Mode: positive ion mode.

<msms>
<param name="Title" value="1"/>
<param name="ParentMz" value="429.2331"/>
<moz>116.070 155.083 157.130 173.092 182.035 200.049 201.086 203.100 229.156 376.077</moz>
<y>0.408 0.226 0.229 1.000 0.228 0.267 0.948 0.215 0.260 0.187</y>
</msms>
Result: Low-mass fragments fit 116.070 C5H10NO2+. Observed at 172 s.

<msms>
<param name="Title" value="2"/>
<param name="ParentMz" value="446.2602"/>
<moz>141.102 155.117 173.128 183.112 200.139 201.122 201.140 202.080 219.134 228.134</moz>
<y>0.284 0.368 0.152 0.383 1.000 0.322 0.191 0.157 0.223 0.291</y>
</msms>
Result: Not annotated. Observed at 169 s.

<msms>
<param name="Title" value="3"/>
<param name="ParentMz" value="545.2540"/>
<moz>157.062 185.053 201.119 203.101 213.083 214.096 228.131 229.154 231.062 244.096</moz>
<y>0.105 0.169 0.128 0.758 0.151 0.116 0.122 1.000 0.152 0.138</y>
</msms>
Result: Unassigned. Observed at 137 s.

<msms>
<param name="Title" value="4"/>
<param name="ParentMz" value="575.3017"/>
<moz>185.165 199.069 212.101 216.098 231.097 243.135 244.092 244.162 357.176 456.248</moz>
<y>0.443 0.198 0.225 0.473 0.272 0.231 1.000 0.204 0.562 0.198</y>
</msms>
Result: Not annotated. Observed at 155 s.

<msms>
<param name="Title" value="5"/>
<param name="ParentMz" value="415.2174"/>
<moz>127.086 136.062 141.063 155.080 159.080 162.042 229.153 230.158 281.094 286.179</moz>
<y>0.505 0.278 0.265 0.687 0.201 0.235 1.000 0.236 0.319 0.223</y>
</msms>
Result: Not annotated. Observed at 161 s.

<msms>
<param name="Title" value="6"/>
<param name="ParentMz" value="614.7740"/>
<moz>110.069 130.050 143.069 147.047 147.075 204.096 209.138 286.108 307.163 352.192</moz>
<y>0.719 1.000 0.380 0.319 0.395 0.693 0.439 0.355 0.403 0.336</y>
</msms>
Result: Low-mass fragments fit 147.075 C5H11N2O3+, 130.050 C5H8NO3+. Observed at 162 s.

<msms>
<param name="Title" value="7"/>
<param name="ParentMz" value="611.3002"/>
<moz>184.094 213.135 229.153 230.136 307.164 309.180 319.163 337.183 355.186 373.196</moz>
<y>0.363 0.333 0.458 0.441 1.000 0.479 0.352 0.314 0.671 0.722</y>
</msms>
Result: No confident match or formula. Observed at 160 s.

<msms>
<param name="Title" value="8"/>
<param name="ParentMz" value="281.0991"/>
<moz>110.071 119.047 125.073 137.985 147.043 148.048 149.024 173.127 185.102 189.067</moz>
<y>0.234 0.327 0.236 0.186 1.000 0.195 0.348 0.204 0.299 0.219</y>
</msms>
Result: Neutral losses: C6H10O5 to 119.047. Observed at 158 s.

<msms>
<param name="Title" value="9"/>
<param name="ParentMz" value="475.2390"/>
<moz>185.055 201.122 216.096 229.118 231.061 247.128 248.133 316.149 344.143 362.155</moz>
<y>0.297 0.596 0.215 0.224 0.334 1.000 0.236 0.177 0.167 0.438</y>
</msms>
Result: Ion formula probably C20H35N4O9+. Observed at 175 s.
Peak formulas, by exact mass: 362.155 = C14H24N3O8+; 344.143 = C14H22N3O7+; 316.149 = C13H22N3O6+; 247.128 = C10H19N2O5+; 231.061 = C8H11N2O6+; 229.118 = C10H17N2O4+; 216.096 = C8H14N3O4+; 201.122 = C9H17N2O3+; 185.055 = C7H9N2O4+

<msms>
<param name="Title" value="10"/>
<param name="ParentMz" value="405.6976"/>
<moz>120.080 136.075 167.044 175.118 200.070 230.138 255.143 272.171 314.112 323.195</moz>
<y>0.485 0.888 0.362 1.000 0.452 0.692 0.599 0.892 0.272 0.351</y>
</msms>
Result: Low-mass fragments fit 120.080 C8H10N+. Often a marker: 120.080 (phenylalanine immonium); isomers are possible. Observed at 177 s.

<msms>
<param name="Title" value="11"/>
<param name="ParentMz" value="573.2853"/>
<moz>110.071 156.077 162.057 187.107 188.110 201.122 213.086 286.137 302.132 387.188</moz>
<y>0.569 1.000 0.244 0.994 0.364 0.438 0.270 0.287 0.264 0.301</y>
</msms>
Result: Ion formula probably C24H41N6O10+. This spectrum alone may not be enough to confirm it. Observed at 166 s.
Peak formulas, by exact mass: 213.086 = C9H13N2O4+; 201.122 = C9H17N2O3+; 187.107 = C8H15N2O3+; 156.077 = C6H10N3O2+; 110.071 = C5H8N3+

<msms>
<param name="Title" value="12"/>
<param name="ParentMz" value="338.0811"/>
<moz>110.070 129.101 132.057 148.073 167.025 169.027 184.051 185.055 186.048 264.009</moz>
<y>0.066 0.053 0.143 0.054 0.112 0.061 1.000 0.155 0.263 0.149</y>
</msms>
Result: Ion formula probably C13H21ClNO5S+. Observed at 161 s.
Peak formulas, by exact mass: 264.009 = C9H11ClNO4S+ loss of C4H10O; 186.048 = C12H10S+•; 184.051 = C9H11ClNO+; 167.025 = C9H8ClO+; 132.057 = C6H11ClN+

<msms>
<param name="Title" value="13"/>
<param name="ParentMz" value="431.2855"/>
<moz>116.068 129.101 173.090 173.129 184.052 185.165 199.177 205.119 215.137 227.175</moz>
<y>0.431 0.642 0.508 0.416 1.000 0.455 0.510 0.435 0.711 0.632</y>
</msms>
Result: No confident match or formula. Observed at 180 s.

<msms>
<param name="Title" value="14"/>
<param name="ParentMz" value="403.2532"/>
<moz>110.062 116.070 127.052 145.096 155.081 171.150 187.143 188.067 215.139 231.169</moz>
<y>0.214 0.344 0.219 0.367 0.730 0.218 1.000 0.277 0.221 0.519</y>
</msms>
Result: Low-mass fragments fit 171.150 C9H19N2O+, 145.096 C6H13N2O2+, 116.070 C5H10NO2+. Observed at 172 s.

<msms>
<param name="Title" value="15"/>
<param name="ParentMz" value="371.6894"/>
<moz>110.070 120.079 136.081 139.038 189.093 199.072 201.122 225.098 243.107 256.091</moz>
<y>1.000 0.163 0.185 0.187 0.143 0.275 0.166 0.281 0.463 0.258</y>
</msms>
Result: Unknown. Observed at 150 s.

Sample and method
Organisms in the study include: Homo sapiens, Rattus norvegicus
MS platform: maXis
Preparation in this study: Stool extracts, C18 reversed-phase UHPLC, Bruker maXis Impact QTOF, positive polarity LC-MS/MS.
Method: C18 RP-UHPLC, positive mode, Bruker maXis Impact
Material: stool
Dataset: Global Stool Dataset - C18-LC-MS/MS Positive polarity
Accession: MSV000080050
